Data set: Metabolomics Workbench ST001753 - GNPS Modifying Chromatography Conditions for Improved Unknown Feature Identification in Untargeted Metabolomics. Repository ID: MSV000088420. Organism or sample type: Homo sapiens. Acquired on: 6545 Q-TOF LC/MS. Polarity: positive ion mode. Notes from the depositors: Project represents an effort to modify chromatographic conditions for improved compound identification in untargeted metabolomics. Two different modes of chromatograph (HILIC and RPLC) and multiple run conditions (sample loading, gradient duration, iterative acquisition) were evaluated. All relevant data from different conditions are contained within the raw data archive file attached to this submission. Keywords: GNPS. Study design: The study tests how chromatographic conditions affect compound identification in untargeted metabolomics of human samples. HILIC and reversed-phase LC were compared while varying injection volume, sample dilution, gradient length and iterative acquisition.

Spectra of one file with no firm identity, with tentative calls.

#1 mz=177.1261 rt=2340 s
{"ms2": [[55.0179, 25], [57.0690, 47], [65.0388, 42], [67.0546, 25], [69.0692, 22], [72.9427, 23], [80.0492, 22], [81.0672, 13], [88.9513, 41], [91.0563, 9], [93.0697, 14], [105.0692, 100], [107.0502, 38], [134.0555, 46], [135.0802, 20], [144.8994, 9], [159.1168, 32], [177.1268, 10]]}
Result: Low-mass fragments fit 159.1168 C12H15+, 105.0692 C8H9+, 93.0697 C7H9+, 69.0692 C5H9+, 67.0546 C5H7+, 65.0388 C5H5+, 57.0690 C4H9+, 55.0179 C3H3O+. No formula scored well. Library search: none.

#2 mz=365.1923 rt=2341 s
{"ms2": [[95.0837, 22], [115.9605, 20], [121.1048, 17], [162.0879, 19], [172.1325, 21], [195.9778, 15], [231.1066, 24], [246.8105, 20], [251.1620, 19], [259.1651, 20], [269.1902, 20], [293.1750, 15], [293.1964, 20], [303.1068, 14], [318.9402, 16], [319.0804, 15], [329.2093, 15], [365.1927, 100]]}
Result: No formula scored well. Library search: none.

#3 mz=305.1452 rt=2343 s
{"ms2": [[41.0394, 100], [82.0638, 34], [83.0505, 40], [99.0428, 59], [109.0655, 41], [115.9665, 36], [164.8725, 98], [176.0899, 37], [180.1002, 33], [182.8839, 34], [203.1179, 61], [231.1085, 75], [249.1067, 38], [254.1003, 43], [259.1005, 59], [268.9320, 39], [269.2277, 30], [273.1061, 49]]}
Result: Low-mass fragments fit 41.0394 C3H5+. No formula scored well. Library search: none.

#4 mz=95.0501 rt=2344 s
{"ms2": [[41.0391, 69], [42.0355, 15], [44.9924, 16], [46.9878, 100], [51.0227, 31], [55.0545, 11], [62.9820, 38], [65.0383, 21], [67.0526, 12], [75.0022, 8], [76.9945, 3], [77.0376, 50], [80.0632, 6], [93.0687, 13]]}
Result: Losses from the precursor: CH2O to 65.0383. Low-mass fragments fit 65.0383 C5H5+, 55.0545 C4H7+, 51.0227 C4H3+, 41.0391 C3H5+. No formula scored well. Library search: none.

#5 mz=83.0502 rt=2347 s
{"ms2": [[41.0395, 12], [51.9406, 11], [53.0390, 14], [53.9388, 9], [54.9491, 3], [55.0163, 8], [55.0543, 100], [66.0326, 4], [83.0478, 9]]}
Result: Losses from the precursor: CO to 55.0543, CH2O to 53.0390, C2H2O to 41.0395. Low-mass fragments fit 55.0543 C4H7+, 53.0390 C4H5+, 41.0395 C3H5+. No formula scored well. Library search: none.

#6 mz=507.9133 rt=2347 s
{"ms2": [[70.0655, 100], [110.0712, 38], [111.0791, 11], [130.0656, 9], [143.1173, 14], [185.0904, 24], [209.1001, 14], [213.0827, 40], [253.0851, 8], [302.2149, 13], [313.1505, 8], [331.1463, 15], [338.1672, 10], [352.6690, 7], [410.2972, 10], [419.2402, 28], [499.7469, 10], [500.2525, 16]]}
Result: Low-mass fragments fit 130.0656 C9H8N+, 70.0655 C4H8N+. No formula scored well. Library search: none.

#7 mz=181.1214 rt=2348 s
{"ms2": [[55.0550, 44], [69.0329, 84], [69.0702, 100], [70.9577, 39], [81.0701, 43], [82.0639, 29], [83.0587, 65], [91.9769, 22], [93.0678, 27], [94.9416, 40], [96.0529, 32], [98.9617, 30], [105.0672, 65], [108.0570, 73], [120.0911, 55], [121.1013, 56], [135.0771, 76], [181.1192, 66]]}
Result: Low-mass fragments fit 121.1013 C9H13+, 81.0701 C6H9+, 69.0702 C5H9+, 55.0550 C4H7+. No formula scored well. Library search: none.

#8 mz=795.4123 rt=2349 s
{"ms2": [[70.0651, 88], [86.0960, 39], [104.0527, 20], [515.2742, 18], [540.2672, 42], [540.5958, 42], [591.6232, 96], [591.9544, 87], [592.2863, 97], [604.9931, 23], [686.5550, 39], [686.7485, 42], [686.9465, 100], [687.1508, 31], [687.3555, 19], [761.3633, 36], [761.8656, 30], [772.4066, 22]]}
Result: Low-mass fragments fit 86.0960 C5H12N+, 70.0651 C4H8N+. No formula scored well. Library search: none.

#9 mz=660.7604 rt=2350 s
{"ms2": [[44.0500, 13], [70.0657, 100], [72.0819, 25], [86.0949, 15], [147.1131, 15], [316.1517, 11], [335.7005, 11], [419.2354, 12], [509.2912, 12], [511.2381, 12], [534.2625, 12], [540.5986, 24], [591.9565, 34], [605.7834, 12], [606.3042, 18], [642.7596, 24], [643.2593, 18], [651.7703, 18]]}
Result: Low-mass fragments fit 70.0657 C4H8N+, 44.0500 C2H6N+. No formula scored well. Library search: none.

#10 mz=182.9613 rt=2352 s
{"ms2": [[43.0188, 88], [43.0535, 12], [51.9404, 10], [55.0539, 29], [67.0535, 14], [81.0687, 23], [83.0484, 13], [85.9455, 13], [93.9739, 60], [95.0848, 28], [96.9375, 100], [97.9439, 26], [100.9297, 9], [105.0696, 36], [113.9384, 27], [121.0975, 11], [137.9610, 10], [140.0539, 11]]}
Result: Low-mass fragments fit 43.0188 C2H3O+. No formula scored well. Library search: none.

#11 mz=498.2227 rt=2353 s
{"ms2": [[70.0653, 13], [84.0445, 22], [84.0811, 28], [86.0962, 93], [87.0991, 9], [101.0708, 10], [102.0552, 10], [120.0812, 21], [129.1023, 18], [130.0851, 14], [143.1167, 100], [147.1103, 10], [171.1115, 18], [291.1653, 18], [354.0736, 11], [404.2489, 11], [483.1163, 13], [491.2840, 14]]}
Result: Low-mass fragments fit 120.0812 C8H10N+, 102.0552 C4H8NO2+, 101.0708 C4H9N2O+, 86.0962 C5H12N+, 84.0811 C5H10N+, 84.0445 C4H6NO+, 70.0653 C4H8N+. No formula scored well. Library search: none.

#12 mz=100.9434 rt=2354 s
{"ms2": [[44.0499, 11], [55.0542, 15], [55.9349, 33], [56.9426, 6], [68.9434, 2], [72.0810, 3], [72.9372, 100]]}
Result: No formula scored well. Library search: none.

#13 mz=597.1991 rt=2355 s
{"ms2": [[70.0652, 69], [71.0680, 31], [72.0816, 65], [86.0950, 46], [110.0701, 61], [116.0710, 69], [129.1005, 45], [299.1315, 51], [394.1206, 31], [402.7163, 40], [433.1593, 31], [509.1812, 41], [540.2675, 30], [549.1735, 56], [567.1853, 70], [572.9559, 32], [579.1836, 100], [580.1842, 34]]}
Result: Losses from the precursor: CH2O to 567.1853, C8H13NO5 to 394.1206. Low-mass fragments fit 116.0710 C5H10NO2+, 72.0816 C4H10N+, 70.0652 C4H8N+. No formula scored well. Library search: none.

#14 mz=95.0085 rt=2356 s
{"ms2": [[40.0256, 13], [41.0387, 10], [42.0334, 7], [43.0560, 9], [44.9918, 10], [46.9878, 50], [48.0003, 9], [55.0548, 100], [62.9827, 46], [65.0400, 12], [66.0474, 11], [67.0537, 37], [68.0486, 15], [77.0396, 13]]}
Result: Losses from the precursor: CH4O to 62.9827. No formula scored well. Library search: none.

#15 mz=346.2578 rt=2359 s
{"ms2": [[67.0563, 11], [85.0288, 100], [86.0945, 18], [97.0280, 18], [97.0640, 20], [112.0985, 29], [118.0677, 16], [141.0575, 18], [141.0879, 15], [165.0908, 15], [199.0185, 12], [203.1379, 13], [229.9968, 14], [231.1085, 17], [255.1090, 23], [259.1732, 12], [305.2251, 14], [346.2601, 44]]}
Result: Low-mass fragments fit 85.0288 C4H5O2+. Ranked ion formulas (unconfirmed): C18H36NO5+ 0.14. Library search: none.
